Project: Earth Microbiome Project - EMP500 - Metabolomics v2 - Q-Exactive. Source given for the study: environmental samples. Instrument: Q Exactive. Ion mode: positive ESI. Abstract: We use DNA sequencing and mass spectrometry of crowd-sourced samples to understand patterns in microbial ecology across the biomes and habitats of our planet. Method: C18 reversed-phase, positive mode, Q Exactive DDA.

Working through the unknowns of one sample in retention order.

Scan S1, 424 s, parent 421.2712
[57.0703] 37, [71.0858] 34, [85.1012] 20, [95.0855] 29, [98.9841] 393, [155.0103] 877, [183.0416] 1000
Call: Ion formula probably C21H42O6P+. Estimated probability 0.58.
Fragment ions: 183.0416 C5H12O5P+; 155.0103 C3H8O5P+; 98.9841 H4O4P+

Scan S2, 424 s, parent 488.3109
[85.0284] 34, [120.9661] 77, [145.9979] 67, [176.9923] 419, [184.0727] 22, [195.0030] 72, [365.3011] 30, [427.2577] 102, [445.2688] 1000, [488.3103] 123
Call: Probably LPE O-18:1, C23H48NO6P, as [M+Na]+. Estimated probability 0.72.
Fragment ions: 488.3103 C23H48NNaO6P+ precursor; 445.2688 C21H43NaO6P+; 427.2577 C21H41NaO5P+; 195.0030 C3H9NaO6P+; 176.9923 C3H7NaO5P+; 145.9979 C2H6NNaO3P+

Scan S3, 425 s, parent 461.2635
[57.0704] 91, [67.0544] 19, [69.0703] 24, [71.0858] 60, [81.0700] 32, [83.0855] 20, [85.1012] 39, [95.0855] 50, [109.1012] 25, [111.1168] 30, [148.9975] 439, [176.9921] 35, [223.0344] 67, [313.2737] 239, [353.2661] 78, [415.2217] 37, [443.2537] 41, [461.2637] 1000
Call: Tentatively CCCCCCCCCCCCCCCC(=O)OCC(O)COP(=O)(O)OCC or a related isomer (C21H43O7P, [M+Na]+). Estimated probability 0.52.
Fragment ions: 461.2637 C21H43NaO7P+ precursor; 443.2537 C21H41NaO6P+; 415.2217 C19H37NaO6P+; 353.2661 C19H38NaO4+; 313.2737 C19H37O3+; 223.0344 C5H13NaO6P+; 176.9921 C3H7NaO5P+; 148.9975 C2H7NaO4P+; 111.1168 C8H15+; 109.1012 C8H13+; 95.0855 C7H11+; 85.1012 C6H13+; 83.0855 C6H11+; 81.0700 C6H9+; 71.0858 C5H11+; 69.0703 C5H9+; 67.0544 C5H7+; 57.0704 C4H9+
Chance of each structure for C21H43O7P [M+Na]+: 0.52 CCCCCCCCCCCCCCCC(=O)OCC(O)COP(=O)(O)OCC; 0.24 CCCCCCCCCCCCCCCC(=O)OCC(O)COP(=O)(OC)OC; 0.24 not listed

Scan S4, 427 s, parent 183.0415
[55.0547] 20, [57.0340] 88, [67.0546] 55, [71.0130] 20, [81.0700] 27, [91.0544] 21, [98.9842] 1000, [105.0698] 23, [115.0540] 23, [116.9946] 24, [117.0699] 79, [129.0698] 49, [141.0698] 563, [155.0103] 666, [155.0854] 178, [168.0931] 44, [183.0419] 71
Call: Ion C5H12O5P+, likely [M+H]+ of C5H11O5P; structure open. This scan alone may not settle the call. Estimated probability 0.79.
Fragment ions: 183.0419 C5H12O5P+ precursor; 155.0103 C3H8O5P+; 98.9842 H4O4P+; 67.0546 C5H7+; 57.0340 C3H5O+
Chance of each structure for C5H11O5P [M+H]+: 0.16 ethyl oxiran-2-ylmethyl hydrogen phosphate, CCOP(=O)(O)OCC1CO1; 0.08 CCOP1(=O)OCC(CO)O1 (in silico); 0.76 not listed

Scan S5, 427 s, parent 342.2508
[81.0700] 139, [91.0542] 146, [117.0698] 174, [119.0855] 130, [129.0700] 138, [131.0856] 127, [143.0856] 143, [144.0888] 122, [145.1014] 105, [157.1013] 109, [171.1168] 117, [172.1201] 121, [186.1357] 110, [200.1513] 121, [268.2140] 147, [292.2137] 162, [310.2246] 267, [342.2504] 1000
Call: Composition C23H33O2+; not identified further. What was isolated is the M+1 isotope of that ion. Estimated probability 0.97.

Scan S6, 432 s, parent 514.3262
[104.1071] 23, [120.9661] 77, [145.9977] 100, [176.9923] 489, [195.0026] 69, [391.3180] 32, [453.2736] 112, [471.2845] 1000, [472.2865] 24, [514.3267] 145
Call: A weak lead: LPE O-20:2, C25H50NO6P, [M+Na]+. Estimated probability 0.69.
Fragment ions: 514.3267 C25H50NNaO6P+ precursor; 471.2845 C23H45NaO6P+; 453.2736 C23H43NaO5P+; 195.0026 C3H9NaO6P+; 176.9923 C3H7NaO5P+; 145.9977 C2H6NNaO3P+

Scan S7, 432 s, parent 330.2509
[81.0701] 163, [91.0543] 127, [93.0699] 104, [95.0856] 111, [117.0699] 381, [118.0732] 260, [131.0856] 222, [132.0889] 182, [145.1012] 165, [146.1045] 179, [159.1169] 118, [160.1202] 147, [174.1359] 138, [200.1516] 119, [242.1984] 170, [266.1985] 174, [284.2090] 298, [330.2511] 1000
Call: Composition C22H33O2+; not identified further. What was isolated is the M+1 isotope of that ion. Estimated probability 0.97.

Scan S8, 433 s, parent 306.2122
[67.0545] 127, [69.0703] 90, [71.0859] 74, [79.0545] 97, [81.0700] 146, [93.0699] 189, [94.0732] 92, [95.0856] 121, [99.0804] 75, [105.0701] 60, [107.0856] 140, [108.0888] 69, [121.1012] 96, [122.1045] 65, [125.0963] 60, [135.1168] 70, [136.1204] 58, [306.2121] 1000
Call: By mass alone: 105.0701 C8H9+, 99.0804 C6H11O+, 95.0856 C7H11+, 93.0699 C7H9+, 81.0700 C6H9+, 79.0545 C6H7+, 71.0859 C5H11+, 69.0703 C5H9+, 67.0545 C5H7+.

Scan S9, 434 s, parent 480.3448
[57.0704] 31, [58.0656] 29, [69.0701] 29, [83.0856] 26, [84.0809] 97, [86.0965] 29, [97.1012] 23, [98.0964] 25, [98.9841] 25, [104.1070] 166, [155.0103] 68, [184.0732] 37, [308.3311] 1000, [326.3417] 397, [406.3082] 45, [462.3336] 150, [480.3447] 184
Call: Probably LPE O-19:1, C24H50NO6P, as [M+H]+. Estimated probability 0.85.
Fragment ions: 480.3447 C24H51NO6P+ precursor; 462.3336 C24H49NO5P+; 406.3082 C21H45NO4P+; 326.3417 C21H44NO+; 308.3311 C21H42N+; 155.0103 C3H8O5P+; 104.1070 C5H14NO+; 84.0809 C5H10N+

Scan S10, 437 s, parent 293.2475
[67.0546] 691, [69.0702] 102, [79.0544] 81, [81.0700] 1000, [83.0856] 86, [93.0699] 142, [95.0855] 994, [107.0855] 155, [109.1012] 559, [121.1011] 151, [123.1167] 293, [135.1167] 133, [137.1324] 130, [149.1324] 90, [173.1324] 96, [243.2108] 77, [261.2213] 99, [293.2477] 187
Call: A weak lead: FA 18:3 methyl ester, C19H32O2, [M+H]+. Estimated probability 0.59.
Fragment ions: 293.2477 C19H33O2+ precursor; 261.2213 C18H29O+; 243.2108 C18H27+; 149.1324 C11H17+; 137.1324 C10H17+; 135.1167 C10H15+; 123.1167 C9H15+; 121.1011 C9H13+; 109.1012 C8H13+; 107.0855 C8H11+; 95.0855 C7H11+; 93.0699 C7H9+; 83.0856 C6H11+; 81.0700 C6H9+; 79.0544 C6H7+; 69.0702 C5H9+; 67.0546 C5H7+

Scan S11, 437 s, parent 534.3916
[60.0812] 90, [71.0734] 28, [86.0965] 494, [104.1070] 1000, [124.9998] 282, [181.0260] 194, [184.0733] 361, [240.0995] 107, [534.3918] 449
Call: Ion C28H57NO6P+, likely [M+H]+ of C28H56NO6P; structure open. Estimated probability 0.91.
Fragment ions: 534.3918 C28H57NO6P+ precursor; 240.0995 C8H19NO5P+; 184.0733 C5H15NO4P+; 181.0260 C5H10O5P+; 124.9998 C2H6O4P+; 104.1070 C5H14NO+; 86.0965 C5H12N+; 60.0812 C3H10N+

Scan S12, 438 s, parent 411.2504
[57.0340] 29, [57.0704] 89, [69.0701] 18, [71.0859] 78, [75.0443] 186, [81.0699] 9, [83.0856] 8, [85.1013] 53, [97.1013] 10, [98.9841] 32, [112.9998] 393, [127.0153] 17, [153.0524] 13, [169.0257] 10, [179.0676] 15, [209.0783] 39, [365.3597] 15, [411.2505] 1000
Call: Ion formula probably C24H36NaO4+. This scan alone may not settle the call. Estimated probability 0.69.
Fragment ions: 411.2505 C24H36NaO4+ precursor; 209.0783 C9H14NaO4+; 127.0153 C7H4NaO+; 85.1013 C6H13+; 75.0443 C3H7O2+; 71.0859 C5H11+; 69.0701 C5H9+; 57.0704 C4H9+; 57.0340 C3H5O+

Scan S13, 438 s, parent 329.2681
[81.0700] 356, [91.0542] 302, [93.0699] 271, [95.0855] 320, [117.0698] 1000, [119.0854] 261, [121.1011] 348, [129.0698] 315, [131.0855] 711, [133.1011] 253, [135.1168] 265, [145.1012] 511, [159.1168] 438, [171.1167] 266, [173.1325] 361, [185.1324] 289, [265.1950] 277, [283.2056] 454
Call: Ion formula probably C19H37O4+. This scan alone may not settle the call. Estimated probability 0.90.
Fragment ions: 173.1325 C13H17+; 171.1167 C13H15+; 159.1168 C12H15+; 145.1012 C11H13+; 135.1168 C10H15+; 133.1011 C10H13+; 131.0855 C10H11+; 129.0698 C10H9+; 121.1011 C9H13+; 119.0854 C9H11+; 117.0698 C9H9+; 95.0855 C7H11+; 93.0699 C7H9+; 91.0542 C7H7+; 81.0700 C6H9+

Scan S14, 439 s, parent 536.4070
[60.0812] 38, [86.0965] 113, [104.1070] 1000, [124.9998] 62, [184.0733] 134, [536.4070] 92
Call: Probably LPC O-20:1, C28H58NO6P, as [M+H]+. Estimated probability 0.87.
Fragment ions: 536.4070 C28H59NO6P+ precursor; 184.0733 C5H15NO4P+; 124.9998 C2H6O4P+; 104.1070 C5H14NO+; 86.0965 C5H12N+

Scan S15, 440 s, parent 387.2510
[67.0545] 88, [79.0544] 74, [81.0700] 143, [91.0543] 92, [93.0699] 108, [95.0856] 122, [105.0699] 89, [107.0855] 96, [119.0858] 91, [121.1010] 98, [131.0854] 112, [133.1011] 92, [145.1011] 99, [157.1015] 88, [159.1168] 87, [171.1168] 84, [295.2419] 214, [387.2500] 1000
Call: By mass alone: 171.1168 C13H15+, 159.1168 C12H15+, 157.1015 C12H13+, 145.1011 C11H13+, 133.1011 C10H13+, 131.0854 C10H11+, 121.1010 C9H13+, 119.0858 C9H11+, 107.0855 C8H11+, 105.0699 C8H9+, 95.0856 C7H11+, 93.0699 C7H9+, 91.0543 C7H7+, 81.0700 C6H9+, 79.0544 C6H7+, 67.0545 C5H7+. Often a marker: 91.0543 (benzyl or tropylium); isomers are possible. Formula candidates: C22H36NaO4+ 0.17.

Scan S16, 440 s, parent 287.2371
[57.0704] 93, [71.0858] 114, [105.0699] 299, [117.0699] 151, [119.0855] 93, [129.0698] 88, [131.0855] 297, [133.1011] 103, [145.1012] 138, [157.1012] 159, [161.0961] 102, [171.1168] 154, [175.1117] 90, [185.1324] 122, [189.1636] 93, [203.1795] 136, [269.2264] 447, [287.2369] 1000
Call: Ion C20H31O+, likely [M+H-H2O]+ of C20H32O2; structure open. Estimated probability 0.86.
Fragment ions: 287.2369 C20H31O+ precursor; 269.2264 C20H29+; 203.1795 C15H23+; 189.1636 C14H21+; 185.1324 C14H17+; 175.1117 C12H15O+; 171.1168 C13H15+; 161.0961 C11H13O+; 157.1012 C12H13+; 145.1012 C11H13+; 133.1011 C10H13+; 131.0855 C10H11+; 129.0698 C10H9+; 119.0855 C9H11+; 117.0699 C9H9+; 105.0699 C8H9+; 71.0858 C5H11+; 57.0704 C4H9+

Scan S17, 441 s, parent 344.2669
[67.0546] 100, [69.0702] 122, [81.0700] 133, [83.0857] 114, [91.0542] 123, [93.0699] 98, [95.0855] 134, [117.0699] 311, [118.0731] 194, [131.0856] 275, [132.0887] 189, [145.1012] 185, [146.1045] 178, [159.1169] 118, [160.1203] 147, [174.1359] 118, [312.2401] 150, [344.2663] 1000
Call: Ion formula probably C23H35O2+. What was isolated is the M+1 isotope of that ion. Estimated probability 0.87.

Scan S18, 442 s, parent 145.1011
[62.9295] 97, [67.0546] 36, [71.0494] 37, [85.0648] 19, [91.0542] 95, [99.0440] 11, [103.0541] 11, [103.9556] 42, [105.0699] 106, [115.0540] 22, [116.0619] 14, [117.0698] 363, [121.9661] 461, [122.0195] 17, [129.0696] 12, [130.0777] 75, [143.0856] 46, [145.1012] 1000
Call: Composition C11H13+; not identified further. Estimated probability 1.00.
Fragment ions: 145.1012 C11H13+ precursor; 130.0777 C10H10+•; 117.0698 C9H9+; 115.0540 C9H7+; 105.0699 C8H9+; 91.0542 C7H7+; 67.0546 C5H7+

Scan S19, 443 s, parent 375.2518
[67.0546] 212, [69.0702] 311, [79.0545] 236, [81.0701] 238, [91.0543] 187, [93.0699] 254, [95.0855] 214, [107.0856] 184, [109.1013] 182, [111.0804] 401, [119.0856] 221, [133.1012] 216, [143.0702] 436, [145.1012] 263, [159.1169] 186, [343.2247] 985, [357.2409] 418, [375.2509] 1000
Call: Ion formula probably C23H35O4+. Estimated probability 0.60.
Fragment ions: 375.2509 C23H35O4+ precursor; 159.1169 C12H15+; 145.1012 C11H13+; 143.0702 C7H11O3+; 133.1012 C10H13+; 119.0856 C9H11+; 111.0804 C7H11O+; 109.1013 C8H13+; 107.0856 C8H11+; 95.0855 C7H11+; 93.0699 C7H9+; 91.0543 C7H7+; 81.0701 C6H9+; 79.0545 C6H7+; 69.0702 C5H9+; 67.0546 C5H7+

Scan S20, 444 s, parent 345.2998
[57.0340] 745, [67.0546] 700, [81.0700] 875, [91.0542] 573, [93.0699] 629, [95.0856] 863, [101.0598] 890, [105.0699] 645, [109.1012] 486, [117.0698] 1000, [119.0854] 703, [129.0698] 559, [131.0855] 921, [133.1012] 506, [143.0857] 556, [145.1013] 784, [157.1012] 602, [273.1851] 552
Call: Ion C20H41O4+, likely [M+H]+ of C20H40O4; structure open. This scan alone may not settle the call. Estimated probability 0.71.
Fragment ions: 145.1013 C11H13+; 133.1012 C10H13+; 131.0855 C10H11+; 119.0854 C9H11+; 117.0698 C9H9+; 109.1012 C8H13+; 105.0699 C8H9+; 101.0598 C5H9O2+; 95.0856 C7H11+; 93.0699 C7H9+; 91.0542 C7H7+; 81.0700 C6H9+; 67.0546 C5H7+; 57.0340 C3H5O+

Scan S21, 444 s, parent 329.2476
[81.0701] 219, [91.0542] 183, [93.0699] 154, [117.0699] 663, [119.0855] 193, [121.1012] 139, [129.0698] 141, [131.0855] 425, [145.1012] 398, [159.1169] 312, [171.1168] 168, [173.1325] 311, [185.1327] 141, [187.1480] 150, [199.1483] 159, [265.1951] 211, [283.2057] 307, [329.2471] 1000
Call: Probably FA 22:5;O, C22H34O3, as [M+H-H2O]+. Estimated probability 0.81.
Fragment ions: 329.2471 C22H33O2+ precursor; 283.2057 C20H27O+; 265.1951 C20H25+; 199.1483 C15H19+; 187.1480 C14H19+; 185.1327 C14H17+; 173.1325 C13H17+; 171.1168 C13H15+; 159.1169 C12H15+; 145.1012 C11H13+; 131.0855 C10H11+; 129.0698 C10H9+; 121.1012 C9H13+; 119.0855 C9H11+; 117.0699 C9H9+; 93.0699 C7H9+; 91.0542 C7H7+; 81.0701 C6H9+

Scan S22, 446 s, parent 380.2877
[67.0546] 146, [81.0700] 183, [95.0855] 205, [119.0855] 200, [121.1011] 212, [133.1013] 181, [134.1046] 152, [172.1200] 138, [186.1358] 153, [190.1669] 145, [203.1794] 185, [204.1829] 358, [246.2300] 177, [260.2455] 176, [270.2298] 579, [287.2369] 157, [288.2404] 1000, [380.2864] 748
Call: Ion formula probably C23H39O4+. What was isolated is the M+1 isotope of that ion.

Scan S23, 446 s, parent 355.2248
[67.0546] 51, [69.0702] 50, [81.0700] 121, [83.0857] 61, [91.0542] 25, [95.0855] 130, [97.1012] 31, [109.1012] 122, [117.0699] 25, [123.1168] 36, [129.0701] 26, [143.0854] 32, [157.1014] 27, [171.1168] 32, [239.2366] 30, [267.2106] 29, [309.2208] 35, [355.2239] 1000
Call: Ion formula probably C21H32NaO3+. This scan alone may not settle the call. Estimated probability 0.82.
Fragment ions: 355.2239 C21H32NaO3+ precursor; 267.2106 C20H27+; 171.1168 C13H15+; 157.1014 C12H13+; 143.0854 C11H11+; 129.0701 C10H9+; 123.1168 C9H15+; 117.0699 C9H9+; 109.1012 C8H13+; 97.1012 C7H13+; 95.0855 C7H11+; 91.0542 C7H7+; 83.0857 C6H11+; 81.0700 C6H9+; 69.0702 C5H9+; 67.0546 C5H7+

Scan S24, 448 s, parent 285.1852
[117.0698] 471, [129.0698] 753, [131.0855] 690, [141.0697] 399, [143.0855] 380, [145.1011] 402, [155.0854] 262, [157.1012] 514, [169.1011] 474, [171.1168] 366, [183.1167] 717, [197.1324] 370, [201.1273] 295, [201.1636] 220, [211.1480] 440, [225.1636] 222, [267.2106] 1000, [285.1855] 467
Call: Composition C19H25O2+; not identified further. Estimated probability 1.00.
Fragment ions: 285.1855 C19H25O2+ precursor; 225.1636 C17H21+; 211.1480 C16H19+; 201.1636 C15H21+; 201.1273 C14H17O+; 197.1324 C15H17+; 183.1167 C14H15+; 171.1168 C13H15+; 169.1011 C13H13+; 157.1012 C12H13+; 155.0854 C12H11+; 145.1011 C11H13+; 143.0855 C11H11+; 141.0697 C11H9+; 131.0855 C10H11+; 129.0698 C10H9+; 117.0698 C9H9+

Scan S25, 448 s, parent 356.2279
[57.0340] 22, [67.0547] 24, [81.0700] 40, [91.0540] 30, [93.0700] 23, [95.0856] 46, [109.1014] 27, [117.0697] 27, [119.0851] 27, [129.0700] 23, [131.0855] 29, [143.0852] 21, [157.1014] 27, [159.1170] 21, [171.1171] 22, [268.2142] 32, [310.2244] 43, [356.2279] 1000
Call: Ion formula probably C21H32NaO3+. What was isolated is the M+1 isotope of that ion. Estimated probability 0.52.
